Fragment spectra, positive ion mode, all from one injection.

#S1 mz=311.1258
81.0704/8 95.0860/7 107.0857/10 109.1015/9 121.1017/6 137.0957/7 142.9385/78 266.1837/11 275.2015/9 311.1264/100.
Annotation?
Fragments with one fitting formula: 121.1017 C9H13+, 109.1015 C8H13+, 107.0857 C8H11+, 95.0860 C7H11+, 81.0704 C6H9+. Formula: undetermined. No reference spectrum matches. It comes off at 9.8 min.

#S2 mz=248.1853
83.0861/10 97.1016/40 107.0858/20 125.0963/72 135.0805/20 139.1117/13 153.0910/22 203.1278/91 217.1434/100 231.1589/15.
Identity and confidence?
Tentatively 9-O-ethyl 1-O-methyl nonanedioate, CCOC(=O)CCCCCCCC(=O)OC or a related isomer (C12H22O4, [M+NH4]+). Class: Fatty Acyls. Confidence 0.50. It comes off at 9.8 min.
Structure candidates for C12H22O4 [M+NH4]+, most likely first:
9-O-ethyl 1-O-methyl nonanedioate, CCOC(=O)CCCCCCCC(=O)OC: 0.22
10-ethoxy-10-oxodecanoic acid, CCOC(=O)CCCCCCCCC(=O)O: 0.05
other: 0.73
Annotated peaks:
83.0861 C6H11+
97.1016 C7H13+
107.0858 C8H11+
125.0963 C8H13O+
135.0805 C9H11O+
139.1117 C9H15O+
153.0910 C9H13O2+
203.1278 C10H19O4+
217.1434 C11H21O4+
231.1589 C12H23O4+

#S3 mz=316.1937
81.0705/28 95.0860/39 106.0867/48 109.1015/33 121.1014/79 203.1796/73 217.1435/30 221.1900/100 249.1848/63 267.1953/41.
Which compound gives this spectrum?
Candidate ion formulas, none certain: C16H30NO3S+ 0.75. Top candidate: [M+H]+ of C16H29NO3S. Assuming C16H30NO3S+: peaks explained: 267.1953 C16H27O3+, 249.1848 C16H25O2+, 221.1900 C15H25O+, 203.1796 C15H23+, 121.1014 C9H13+, 109.1015 C8H13+, 106.0867 C4H12NO2+, 95.0860 C7H11+, 81.0705 C6H9+. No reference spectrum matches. It comes off at 9.8 min.

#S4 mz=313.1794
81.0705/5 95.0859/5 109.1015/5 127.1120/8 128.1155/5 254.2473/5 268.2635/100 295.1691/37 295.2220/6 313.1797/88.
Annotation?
Composition C20H25O3+; not identified further. It comes off at 9.9 min.

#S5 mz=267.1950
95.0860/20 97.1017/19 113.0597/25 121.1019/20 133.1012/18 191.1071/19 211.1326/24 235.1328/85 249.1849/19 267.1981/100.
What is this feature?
Mass differences fit H2O to 249.1849, C4H8 to 211.1326. Fragments with one fitting formula: 133.1012 C10H13+, 121.1019 C9H13+, 113.0597 C6H9O2+, 97.1017 C7H13+, 95.0860 C7H11+. Formula: undetermined. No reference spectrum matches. It comes off at 10.0 min.

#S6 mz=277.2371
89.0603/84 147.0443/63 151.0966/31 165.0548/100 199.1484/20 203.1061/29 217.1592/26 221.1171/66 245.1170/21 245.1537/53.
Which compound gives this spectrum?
Composition C15H33O4+; not identified further. This scan alone may not settle the call. Much of the strong signal is not assigned to this ion. It comes off at 10.0 min.

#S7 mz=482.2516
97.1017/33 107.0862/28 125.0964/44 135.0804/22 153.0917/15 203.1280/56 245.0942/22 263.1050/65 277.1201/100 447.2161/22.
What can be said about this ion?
Ion formula probably C22H41ClNO8+. Confidence 0.53. It comes off at 10.2 min.
Annotated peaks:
97.1017 C7H13+
107.0862 C8H11+
125.0964 C8H13O+
135.0804 C9H11O+
153.0917 C9H13O2+
203.1280 C10H19O4+
245.0942 C12H18ClO3+
263.1050 C12H20ClO4+
277.1201 C13H22ClO4+
447.2161 C22H36ClO7+

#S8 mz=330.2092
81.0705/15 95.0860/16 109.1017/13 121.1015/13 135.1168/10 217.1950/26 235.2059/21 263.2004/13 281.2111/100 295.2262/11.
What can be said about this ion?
Ion formula probably C17H32NO3S+. Confidence 0.82. It comes off at 10.2 min.
Annotated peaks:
81.0705 C6H9+
95.0860 C7H11+
109.1017 C8H13+
121.1015 C9H13+
135.1168 C10H15+
217.1950 C16H25+
235.2059 C16H27O+
263.2004 C17H27O2+
281.2111 C17H29O3+

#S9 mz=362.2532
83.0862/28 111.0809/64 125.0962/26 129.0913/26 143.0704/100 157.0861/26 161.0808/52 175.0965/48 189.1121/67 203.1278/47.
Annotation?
C18H36NO6+; most likely C18H32O6 as [M+NH4]+. No structure assigned. Confidence 0.87. It comes off at 10.4 min.
Annotated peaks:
83.0862 C6H11+
111.0809 C7H11O+
125.0962 C8H13O+
129.0913 C7H13O2+
143.0704 C7H11O3+
157.0861 C8H13O3+
161.0808 C7H13O4+
175.0965 C8H15O4+
189.1121 C9H17O4+
203.1278 C10H19O4+

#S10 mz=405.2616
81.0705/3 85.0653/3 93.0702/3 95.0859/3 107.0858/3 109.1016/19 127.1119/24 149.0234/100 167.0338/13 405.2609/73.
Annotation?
Fragments with one fitting formula: 127.1119 C8H15O+, 109.1016 C8H13+. Candidate ion formulas, none certain: C24H37O5+ 0.42. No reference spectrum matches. It comes off at 10.5 min.

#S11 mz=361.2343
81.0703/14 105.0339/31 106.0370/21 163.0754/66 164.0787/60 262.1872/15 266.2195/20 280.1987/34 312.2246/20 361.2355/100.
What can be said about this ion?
C20H34NaO4+; most likely C20H34O4 as [M+Na]+. No structure assigned. It comes off at 10.5 min.

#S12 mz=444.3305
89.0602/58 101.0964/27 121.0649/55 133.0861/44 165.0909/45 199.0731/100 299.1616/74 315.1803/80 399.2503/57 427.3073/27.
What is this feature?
Composition C24H46NO6+; not identified further. Confidence 0.99. It comes off at 10.5 min.
Annotated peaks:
101.0964 C6H13O+
121.0649 C8H9O+
165.0909 C10H13O2+
315.1803 C16H27O6+
427.3073 C24H43O6+

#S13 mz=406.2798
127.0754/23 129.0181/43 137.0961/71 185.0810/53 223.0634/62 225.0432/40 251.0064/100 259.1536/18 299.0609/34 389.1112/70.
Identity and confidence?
Ion formula probably C20H40NO7+. It comes off at 10.5 min.

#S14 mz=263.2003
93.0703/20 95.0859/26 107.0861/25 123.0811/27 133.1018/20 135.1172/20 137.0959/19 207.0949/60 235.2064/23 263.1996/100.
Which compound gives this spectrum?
Ion formula probably C17H27O2+. Another ion of the same compound would help confirm this. Confidence 0.77. It comes off at 10.6 min.
Annotated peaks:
93.0703 C7H9+
95.0859 C7H11+
107.0861 C8H11+
123.0811 C8H11O+
133.1018 C10H13+
135.1172 C10H15+
137.0959 C9H13O+
235.2064 C16H27O+
263.1996 C17H27O2+ (precursor)

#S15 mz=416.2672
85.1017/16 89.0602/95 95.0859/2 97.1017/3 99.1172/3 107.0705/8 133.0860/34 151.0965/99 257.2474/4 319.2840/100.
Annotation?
Tentatively 2-[2-(2-dodecoxyethoxy)ethoxy]ethyl hydrogen sulfate, CCCCCCCCCCCCOCCOCCOCCOS(=O)(=O)O or a related isomer (C18H38O7S, [M+NH4]+). Class: Organic sulfuric acids and derivatives. Confidence 0.70. It comes off at 10.6 min.
Structure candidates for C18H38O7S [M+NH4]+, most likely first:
2-[2-(2-dodecoxyethoxy)ethoxy]ethyl hydrogen sulfate, CCCCCCCCCCCCOCCOCCOCCOS(=O)(=O)O: 0.70
other: 0.30
Annotated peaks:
85.1017 C6H13+
89.0602 C4H9O2+
107.0705 C4H11O3+
133.0860 C6H13O3+
151.0965 C6H15O4+
257.2474 C16H33O2+
319.2840 C18H39O4+

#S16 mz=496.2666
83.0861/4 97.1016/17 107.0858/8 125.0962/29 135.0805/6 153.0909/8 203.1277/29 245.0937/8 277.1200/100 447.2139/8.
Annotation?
C23H43ClNO8+; most likely C23H39ClO8 as [M+NH4]+. No structure assigned. Class: Carboxylic acids and derivatives. Confidence 0.78. It comes off at 10.7 min.
Annotated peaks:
97.1016 C7H13+
107.0858 C8H11+
125.0962 C8H13O+
135.0805 C9H11O+
153.0909 C9H13O2+
203.1277 C10H19O4+
245.0937 C12H18ClO3+
277.1200 C13H22ClO4+
447.2139 C22H36ClO7+

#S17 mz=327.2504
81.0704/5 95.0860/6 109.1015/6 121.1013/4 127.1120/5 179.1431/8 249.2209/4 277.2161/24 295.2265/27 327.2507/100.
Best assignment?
Composition C17H36NaO4+; not identified further. Another ion of the same compound would help confirm this. It comes off at 10.7 min.

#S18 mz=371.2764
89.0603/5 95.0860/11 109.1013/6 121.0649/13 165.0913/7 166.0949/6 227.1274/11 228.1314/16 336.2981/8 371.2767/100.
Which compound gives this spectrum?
C19H40NaO5+; most likely C19H40O5 as [M+Na]+. No structure assigned. Class: Organooxygen compounds. Another ion of the same compound would help confirm this. Confidence 0.92. It comes off at 10.7 min.
Annotated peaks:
95.0860 C7H11+
109.1013 C8H13+
121.0649 C8H9O+
371.2767 C19H40NaO5+ (precursor)

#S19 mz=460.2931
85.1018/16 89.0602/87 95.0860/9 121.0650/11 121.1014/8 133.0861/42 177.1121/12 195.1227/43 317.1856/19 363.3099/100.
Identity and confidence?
Tentatively CCCCCCCCCCCCOCCOCCOCCOCCOS(=O)(=O)O or a related isomer (C20H42O8S, [M+NH4]+). Confidence 0.50. It comes off at 10.7 min.
Structure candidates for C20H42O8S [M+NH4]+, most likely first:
CCCCCCCCCCCCOCCOCCOCCOCCOS(=O)(=O)O: 0.50
other: 0.50
Annotated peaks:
85.1018 C6H13+
89.0602 C4H9O2+
95.0860 C7H11+
121.0650 C8H9O+
121.1014 C9H13+
133.0861 C6H13O3+
177.1121 C8H17O4+
195.1227 C8H19O5+
363.3099 C20H43O5+

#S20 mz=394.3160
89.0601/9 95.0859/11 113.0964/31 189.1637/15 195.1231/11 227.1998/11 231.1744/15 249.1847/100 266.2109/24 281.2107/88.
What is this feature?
Fragments with one fitting formula: 113.0964 C7H13O+, 95.0859 C7H11+, 89.0601 C4H9O2+. Candidate ion formulas, none certain: C20H44NO6+ 0.25. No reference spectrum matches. It comes off at 10.7 min.

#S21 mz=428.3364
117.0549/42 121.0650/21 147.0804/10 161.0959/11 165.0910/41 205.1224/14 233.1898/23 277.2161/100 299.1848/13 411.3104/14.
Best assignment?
Mass differences fit NH3 to 411.3104. Candidate ion formulas, none certain: C24H46NO5+ 0.91. Top candidate: [M+NH4]+ of C24H42O5. Assuming C24H46NO5+: assigned ions: 411.3104 C24H43O5+, 299.1848 C16H27O5+, 233.1898 C16H25O+, 205.1224 C13H17O2+, 165.0910 C10H13O2+, 161.0959 C11H13O+, 147.0804 C10H11O+, 121.0650 C8H9O+, 117.0549 C5H9O3+. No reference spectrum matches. It comes off at 10.8 min.

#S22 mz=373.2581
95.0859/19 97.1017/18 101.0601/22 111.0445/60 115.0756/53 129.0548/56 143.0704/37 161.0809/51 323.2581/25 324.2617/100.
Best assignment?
C20H37O6+; most likely C20H36O6 as [M+H]+. No structure assigned. Class: Fatty Acyls. Confidence 0.98. It comes off at 10.8 min.
Annotated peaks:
95.0859 C7H11+
97.1017 C7H13+
101.0601 C5H9O2+
111.0445 C6H7O2+
115.0756 C6H11O2+
129.0548 C6H9O3+
143.0704 C7H11O3+
161.0809 C7H13O4+

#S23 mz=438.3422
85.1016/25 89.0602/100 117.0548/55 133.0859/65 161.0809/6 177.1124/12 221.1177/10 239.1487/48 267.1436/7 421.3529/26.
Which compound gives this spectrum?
Ion formula probably C22H48NO7+. Confidence 0.53. It comes off at 11.0 min.
Annotated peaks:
85.1016 C6H13+
89.0602 C4H9O2+
117.0548 C5H9O3+
133.0859 C6H13O3+
161.0809 C7H13O4+
177.1124 C8H17O4+
221.1177 C13H17O3+
239.1487 C10H23O6+
267.1436 C11H23O7+

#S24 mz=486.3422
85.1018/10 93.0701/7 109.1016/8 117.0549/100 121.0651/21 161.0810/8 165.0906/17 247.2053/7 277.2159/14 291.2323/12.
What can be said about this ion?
Tentatively CCCCCCCCCc1ccc(OCCOCCOCCOCCOCC(=O)OC)cc1 or a related isomer (C26H44O7, [M+NH4]+). Confidence 0.51. It comes off at 11.0 min.
Annotated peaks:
85.1018 C6H13+
93.0701 C7H9+
109.1016 C8H13+
117.0549 C5H9O3+
121.0651 C8H9O+
161.0810 C7H13O4+
165.0906 C10H13O2+
247.2053 C17H27O+
277.2159 C18H29O2+
291.2323 C19H31O2+

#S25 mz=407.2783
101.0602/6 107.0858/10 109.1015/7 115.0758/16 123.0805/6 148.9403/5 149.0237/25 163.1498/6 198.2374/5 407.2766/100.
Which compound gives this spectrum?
C22H40NaO5+; most likely C22H40O5 as [M+Na]+. No structure assigned. Another ion of the same compound would help confirm this. Confidence 0.76. It comes off at 11.0 min.
Annotated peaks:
101.0602 C5H9O2+
107.0858 C8H11+
109.1015 C8H13+
115.0758 C6H11O2+
123.0805 C8H11O+
407.2766 C22H40NaO5+ (precursor)

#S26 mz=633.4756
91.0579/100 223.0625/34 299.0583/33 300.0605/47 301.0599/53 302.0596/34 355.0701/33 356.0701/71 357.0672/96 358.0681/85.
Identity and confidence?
Composition C34H66NO9+; not identified further. What was isolated is the M+1 isotope of that ion. It comes off at 11.0 min.

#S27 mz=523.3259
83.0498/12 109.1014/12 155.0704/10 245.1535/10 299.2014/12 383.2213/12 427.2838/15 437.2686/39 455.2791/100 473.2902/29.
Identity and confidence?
C29H47O8+; most likely C29H46O8 as [M+H]+. No structure assigned. Confidence 0.89. It comes off at 11.1 min.
Annotated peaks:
83.0498 C5H7O+
109.1014 C8H13+
155.0704 C8H11O3+
245.1535 C16H21O2+
299.2014 C20H27O2+
427.2838 C27H39O4+
437.2686 C28H37O4+
455.2791 C28H39O5+
473.2902 C28H41O6+

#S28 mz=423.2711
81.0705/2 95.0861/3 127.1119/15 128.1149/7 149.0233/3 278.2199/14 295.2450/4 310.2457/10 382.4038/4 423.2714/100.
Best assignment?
Ion formula probably C22H40NaO6+. It comes off at 11.1 min.

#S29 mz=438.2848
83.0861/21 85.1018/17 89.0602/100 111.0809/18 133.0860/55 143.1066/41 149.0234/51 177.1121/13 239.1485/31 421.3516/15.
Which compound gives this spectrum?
Ion formula probably C24H40NO6+. Confidence 0.55. It comes off at 11.1 min.
Annotated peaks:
83.0861 C6H11+
85.1018 C6H13+
111.0809 C7H11O+
143.1066 C8H15O2+
149.0234 C8H5O3+
239.1485 C10H23O6+

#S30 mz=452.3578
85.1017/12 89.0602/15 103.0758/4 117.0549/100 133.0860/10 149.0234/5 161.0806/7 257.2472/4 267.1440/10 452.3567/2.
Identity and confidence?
Tentatively CCCCCCCCCCCCOCCOCCOCCOCCOCC(=O)OC or a related isomer (C23H46O7, [M+NH4]+). Confidence 0.61. It comes off at 11.1 min.
Structure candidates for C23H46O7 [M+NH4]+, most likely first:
CCCCCCCCCCCCOCCOCCOCCOCCOCC(=O)OC: 0.61
other: 0.39
Annotated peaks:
85.1017 C6H13+
89.0602 C4H9O2+
117.0549 C5H9O3+
133.0860 C6H13O3+
161.0806 C7H13O4+
267.1440 C11H23O7+
452.3567 C23H50NO7+ (precursor)

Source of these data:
MS platform: Q Exactive
Preparation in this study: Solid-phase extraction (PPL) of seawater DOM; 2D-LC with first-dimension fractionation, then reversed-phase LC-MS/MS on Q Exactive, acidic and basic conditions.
Run type: pooled QC
Method: acidic mobile phase
Study: 2D-DOM I
Accession: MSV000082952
